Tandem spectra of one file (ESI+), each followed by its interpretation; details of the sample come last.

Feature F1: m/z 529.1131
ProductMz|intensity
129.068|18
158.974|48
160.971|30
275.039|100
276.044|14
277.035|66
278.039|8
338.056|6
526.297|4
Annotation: Tentative formulas, best first: C26H25O10S+, score 0.11. tR 316 s.

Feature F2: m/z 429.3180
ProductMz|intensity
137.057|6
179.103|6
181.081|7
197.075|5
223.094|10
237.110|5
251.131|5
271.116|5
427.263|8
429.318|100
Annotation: Best ion formula, uncertain: C24H45O6+. This scan alone may not settle the call. tR 721 s.

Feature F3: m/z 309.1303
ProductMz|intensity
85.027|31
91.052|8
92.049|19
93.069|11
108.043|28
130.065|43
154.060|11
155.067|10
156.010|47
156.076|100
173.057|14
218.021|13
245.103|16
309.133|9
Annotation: Fragments with one fitting formula: 130.065 C9H8N+, 93.069 C7H9+, 92.049 C6H6N+. Often a marker: 130.065 (indole methylene); isomers are possible. tR 227 s.

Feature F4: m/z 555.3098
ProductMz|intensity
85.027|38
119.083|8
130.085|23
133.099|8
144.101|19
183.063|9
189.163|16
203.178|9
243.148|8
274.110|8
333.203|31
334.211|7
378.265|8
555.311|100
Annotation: Not annotated. tR 312 s.

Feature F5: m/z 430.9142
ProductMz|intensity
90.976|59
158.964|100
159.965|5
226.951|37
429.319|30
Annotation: Probably not a sample metabolite as such: salt cluster ion, C6H6O12Na7+. tR 729 s.

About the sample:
Source: Homo sapiens
Instrument: maXis
Sample: treatment: storage in freezer for 1 month; material: urine
Study: Urine Storage Study 5.16.22
Repository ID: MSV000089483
